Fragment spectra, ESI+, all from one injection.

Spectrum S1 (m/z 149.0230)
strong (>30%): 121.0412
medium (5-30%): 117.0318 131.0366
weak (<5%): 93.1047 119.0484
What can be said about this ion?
Best ion formula, uncertain: C8H5O3+. This scan alone may not settle the call. Some main peaks are unassigned, so the spectrum may be mixed. Observed at 29 s.

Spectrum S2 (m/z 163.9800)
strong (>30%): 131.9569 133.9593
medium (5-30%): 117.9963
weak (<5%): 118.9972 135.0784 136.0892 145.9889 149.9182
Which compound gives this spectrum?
Likely inorganic or metal-containing ion. This scan alone may not settle the call. Confidence 0.78. Observed at 30 s.

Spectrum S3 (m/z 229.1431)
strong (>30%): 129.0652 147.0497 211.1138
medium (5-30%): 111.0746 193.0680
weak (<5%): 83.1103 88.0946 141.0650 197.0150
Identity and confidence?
Best ion formula, uncertain: C12H21O4+. This scan alone may not settle the call. Some main peaks are unassigned, so the spectrum may be mixed. Observed at 30 s.

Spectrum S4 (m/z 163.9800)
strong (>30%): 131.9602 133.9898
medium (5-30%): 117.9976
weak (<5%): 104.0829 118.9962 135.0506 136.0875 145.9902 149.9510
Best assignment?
Likely inorganic or metal-containing ion. This scan alone may not settle the call. Confidence 0.78. Observed at 31 s.

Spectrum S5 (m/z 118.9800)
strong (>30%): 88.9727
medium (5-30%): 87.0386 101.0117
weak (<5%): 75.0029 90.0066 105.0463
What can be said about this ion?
Likely inorganic or metal-containing ion. This scan alone may not settle the call. Confidence 0.78. Observed at 31 s.

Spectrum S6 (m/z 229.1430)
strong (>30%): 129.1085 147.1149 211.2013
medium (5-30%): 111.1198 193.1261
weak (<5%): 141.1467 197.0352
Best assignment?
Best ion formula, uncertain: C12H21O4+. This scan alone may not settle the call. Some main peaks are unassigned, so the spectrum may be mixed. Observed at 31 s.

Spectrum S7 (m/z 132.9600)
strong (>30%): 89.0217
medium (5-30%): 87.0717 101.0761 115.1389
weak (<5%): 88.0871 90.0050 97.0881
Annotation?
Likely inorganic or metal-containing ion. This scan alone may not settle the call. Confidence 0.78. Observed at 32 s.

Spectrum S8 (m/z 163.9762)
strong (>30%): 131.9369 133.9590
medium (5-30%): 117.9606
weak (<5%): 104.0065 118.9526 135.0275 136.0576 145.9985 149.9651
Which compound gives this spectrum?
Likely inorganic or metal-containing ion. This scan alone may not settle the call. Confidence 0.76. Observed at 32 s.

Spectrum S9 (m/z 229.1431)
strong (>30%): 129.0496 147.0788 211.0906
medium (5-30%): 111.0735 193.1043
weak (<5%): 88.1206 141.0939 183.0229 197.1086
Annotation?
Best ion formula, uncertain: C12H21O4+. This scan alone may not settle the call. Some main peaks are unassigned, so the spectrum may be mixed. Observed at 32 s.

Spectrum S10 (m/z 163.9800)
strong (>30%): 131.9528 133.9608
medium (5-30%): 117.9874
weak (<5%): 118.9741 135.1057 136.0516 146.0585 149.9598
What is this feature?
Reads as iron adduct ion (FeC6H6NO+). This scan alone may not settle the call. Confidence 0.89. Observed at 33 s.

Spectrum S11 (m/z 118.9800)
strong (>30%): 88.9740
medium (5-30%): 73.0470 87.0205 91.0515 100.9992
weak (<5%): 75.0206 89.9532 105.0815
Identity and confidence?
Likely inorganic or metal-containing ion. This scan alone may not settle the call. Confidence 0.78. Observed at 33 s.

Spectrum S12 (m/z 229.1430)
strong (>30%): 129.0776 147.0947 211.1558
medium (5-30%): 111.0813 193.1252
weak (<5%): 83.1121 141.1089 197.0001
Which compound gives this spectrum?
Best ion formula, uncertain: C12H21O4+. This scan alone may not settle the call. Some main peaks are unassigned, so the spectrum may be mixed. Observed at 33 s.

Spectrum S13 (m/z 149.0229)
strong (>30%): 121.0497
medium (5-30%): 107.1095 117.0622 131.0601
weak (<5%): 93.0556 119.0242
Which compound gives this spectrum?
Best ion formula, uncertain: C8H5O3+. This scan alone may not settle the call. Some main peaks are unassigned, so the spectrum may be mixed. Observed at 33 s.

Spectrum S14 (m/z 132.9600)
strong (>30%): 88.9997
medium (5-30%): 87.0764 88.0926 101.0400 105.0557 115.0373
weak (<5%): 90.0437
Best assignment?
Likely inorganic or metal-containing ion. This scan alone may not settle the call. Confidence 0.78. Observed at 34 s.

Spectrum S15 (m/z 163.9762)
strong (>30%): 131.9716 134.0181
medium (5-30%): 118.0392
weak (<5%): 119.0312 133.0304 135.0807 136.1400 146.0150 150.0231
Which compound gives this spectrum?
Likely inorganic or metal-containing ion. This scan alone may not settle the call. Confidence 0.73. Observed at 34 s.

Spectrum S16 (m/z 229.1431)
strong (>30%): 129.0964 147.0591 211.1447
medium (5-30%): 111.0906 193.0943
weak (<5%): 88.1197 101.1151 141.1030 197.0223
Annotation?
Best ion formula, uncertain: C12H21O4+. This scan alone may not settle the call. Some main peaks are unassigned, so the spectrum may be mixed. Observed at 34 s.

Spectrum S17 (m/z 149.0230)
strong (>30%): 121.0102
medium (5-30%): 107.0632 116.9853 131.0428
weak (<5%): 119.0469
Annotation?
Best ion formula, uncertain: C8H5O3+. This scan alone may not settle the call. Some main peaks are unassigned, so the spectrum may be mixed. Observed at 34 s.

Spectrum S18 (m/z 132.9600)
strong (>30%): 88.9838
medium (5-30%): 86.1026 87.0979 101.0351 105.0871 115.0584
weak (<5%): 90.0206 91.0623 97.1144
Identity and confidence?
Likely inorganic or metal-containing ion. This scan alone may not settle the call. Confidence 0.78. Observed at 35 s.

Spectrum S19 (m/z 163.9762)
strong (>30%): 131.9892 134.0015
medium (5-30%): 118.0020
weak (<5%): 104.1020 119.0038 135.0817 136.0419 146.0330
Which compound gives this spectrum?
Likely inorganic or metal-containing ion. This scan alone may not settle the call. Confidence 0.71. Observed at 35 s.

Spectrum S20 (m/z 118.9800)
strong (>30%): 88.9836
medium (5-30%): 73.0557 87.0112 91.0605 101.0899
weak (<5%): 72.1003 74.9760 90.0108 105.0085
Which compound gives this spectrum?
Likely inorganic or metal-containing ion. This scan alone may not settle the call. Confidence 0.78. Observed at 35 s.

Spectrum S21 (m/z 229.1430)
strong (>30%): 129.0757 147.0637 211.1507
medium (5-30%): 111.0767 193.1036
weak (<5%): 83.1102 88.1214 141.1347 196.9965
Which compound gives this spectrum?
Ion formula C12H21O4+; adduct and structure open. This scan alone may not settle the call. Some main peaks are unassigned, so the spectrum may be mixed. Observed at 35 s.

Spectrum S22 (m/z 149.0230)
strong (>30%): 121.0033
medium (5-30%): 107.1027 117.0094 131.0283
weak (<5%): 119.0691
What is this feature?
Best ion formula, uncertain: C8H5O3+. This scan alone may not settle the call. Some main peaks are unassigned, so the spectrum may be mixed. Observed at 35 s.

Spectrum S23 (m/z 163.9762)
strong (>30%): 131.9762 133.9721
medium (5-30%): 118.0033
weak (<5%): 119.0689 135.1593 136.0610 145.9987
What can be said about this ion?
Likely inorganic or metal-containing ion. This scan alone may not settle the call. Confidence 0.69. Observed at 36 s.

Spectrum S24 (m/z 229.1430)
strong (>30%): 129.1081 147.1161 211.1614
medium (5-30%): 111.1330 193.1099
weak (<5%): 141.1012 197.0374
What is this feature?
Best ion formula, uncertain: C12H21O4+. This scan alone may not settle the call. Some main peaks are unassigned, so the spectrum may be mixed. Observed at 36 s.

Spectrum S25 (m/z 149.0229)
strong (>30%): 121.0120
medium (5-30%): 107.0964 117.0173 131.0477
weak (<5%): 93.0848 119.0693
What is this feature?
Best ion formula, uncertain: C8H5O3+. This scan alone may not settle the call. Some main peaks are unassigned, so the spectrum may be mixed. Observed at 36 s.

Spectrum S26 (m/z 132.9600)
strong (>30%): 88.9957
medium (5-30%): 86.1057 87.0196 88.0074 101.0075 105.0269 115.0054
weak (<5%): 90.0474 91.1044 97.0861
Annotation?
Likely inorganic or metal-containing ion. This scan alone may not settle the call. Confidence 0.78. Observed at 37 s.

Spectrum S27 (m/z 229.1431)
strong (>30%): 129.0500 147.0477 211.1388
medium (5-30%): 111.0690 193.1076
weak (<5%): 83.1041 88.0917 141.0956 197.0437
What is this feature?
Best ion formula, uncertain: C12H21O4+. This scan alone may not settle the call. Some main peaks are unassigned, so the spectrum may be mixed. Observed at 37 s.

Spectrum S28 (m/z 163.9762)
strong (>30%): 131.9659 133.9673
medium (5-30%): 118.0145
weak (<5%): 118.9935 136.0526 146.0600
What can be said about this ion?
Likely inorganic or metal-containing ion. This scan alone may not settle the call. Confidence 0.75. Observed at 38 s.

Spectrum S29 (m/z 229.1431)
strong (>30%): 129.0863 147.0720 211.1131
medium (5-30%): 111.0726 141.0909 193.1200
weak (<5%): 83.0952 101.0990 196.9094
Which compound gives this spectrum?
Best ion formula, uncertain: C12H21O4+. This scan alone may not settle the call. Some main peaks are unassigned, so the spectrum may be mixed. Observed at 38 s.

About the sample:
Sample origin: Homo sapiens
Acquired on: LTQ Orbitrap Velos (Thermo Scientific)
This injection: material: maternal plasma
Study: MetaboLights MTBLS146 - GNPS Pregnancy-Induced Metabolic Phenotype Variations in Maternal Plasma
Tags: Homo sapiens
